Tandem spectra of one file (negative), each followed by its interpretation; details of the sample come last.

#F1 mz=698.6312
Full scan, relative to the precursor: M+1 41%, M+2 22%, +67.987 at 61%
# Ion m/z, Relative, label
652.626, 100, C41H82NO4-
167.094, 4, 
Result: Best ion formula, uncertain: C42H84NO6-. Likely class: Sphingolipids. Confidence 0.83. Retention 21.0 min. CE 21.5.

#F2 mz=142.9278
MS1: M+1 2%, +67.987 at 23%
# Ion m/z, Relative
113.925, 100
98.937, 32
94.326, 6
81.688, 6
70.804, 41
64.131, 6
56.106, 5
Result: Reads as inorganic or metal-containing ion. A better scan would help confirm this. Confidence 0.78. Retention 21.1 min. CE 21.5.

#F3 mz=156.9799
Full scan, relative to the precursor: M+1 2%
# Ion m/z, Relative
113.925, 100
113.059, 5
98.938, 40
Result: Reads as inorganic or metal-containing ion. Confidence 0.80. Retention 21.1 min. CE 21.5.

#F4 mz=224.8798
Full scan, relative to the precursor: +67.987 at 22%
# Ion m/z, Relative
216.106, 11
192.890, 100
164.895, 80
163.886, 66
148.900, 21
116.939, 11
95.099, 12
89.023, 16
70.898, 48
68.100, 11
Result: Reads as inorganic or metal-containing ion. Confidence 0.80. Retention 21.1 min. CE 21.5.

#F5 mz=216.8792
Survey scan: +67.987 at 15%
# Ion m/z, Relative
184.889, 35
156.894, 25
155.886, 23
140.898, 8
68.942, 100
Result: Reads as inorganic or metal-containing ion. Confidence 0.80. Retention 21.1 min. CE 21.5.

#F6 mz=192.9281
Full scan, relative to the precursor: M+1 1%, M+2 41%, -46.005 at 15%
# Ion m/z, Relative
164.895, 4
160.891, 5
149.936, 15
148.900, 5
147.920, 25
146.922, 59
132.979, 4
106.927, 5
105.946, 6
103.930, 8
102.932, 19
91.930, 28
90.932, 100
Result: Reads as inorganic or metal-containing ion. Confidence 0.80. Retention 21.1 min. CE 21.5.

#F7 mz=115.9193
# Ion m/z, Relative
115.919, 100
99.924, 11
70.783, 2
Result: Reads as inorganic or metal-containing ion. A better scan would help confirm this. Confidence 0.78. Retention 20.9 min. CE 21.5.

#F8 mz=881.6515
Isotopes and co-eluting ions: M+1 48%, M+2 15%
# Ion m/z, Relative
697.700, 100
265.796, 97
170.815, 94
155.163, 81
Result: Best ion formula, uncertain: C54H89O9-. A better scan would help confirm this. Some main peaks are unassigned, so the spectrum may be mixed. Retention 21.0 min. CE 21.5.

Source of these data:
Sample origin: Solanum lycopersicum
Instrument: Thermo Q Exactive Plus Orbitrap
Preparation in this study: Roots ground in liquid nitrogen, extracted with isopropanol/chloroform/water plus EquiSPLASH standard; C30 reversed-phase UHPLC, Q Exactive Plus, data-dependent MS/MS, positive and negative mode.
Material: roots
Method: C30 reversed phase, negative mode
Treatment: control (no waterlogging)
Extract: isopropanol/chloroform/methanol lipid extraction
Strain: Moneymaker
Study: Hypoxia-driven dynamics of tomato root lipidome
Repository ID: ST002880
